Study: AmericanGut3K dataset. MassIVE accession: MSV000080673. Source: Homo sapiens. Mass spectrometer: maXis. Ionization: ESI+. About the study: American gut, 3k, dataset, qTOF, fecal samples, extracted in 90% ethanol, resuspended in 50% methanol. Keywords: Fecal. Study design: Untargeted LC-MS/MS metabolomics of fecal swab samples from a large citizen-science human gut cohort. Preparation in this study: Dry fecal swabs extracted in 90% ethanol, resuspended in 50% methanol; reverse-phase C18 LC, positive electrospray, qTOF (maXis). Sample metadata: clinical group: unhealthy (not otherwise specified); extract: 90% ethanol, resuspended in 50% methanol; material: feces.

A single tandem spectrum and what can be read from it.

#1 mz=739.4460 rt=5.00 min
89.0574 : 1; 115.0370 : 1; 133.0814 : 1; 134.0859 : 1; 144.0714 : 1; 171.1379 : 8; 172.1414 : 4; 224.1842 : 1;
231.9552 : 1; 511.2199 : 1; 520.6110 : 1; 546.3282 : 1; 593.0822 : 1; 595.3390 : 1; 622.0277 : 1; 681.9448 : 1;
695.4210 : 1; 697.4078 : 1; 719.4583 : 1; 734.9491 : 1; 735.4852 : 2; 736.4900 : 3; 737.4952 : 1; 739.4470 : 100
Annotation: Ion formula C34H68NaO15+; adduct and structure open. Another ion of the same compound would help confirm this.
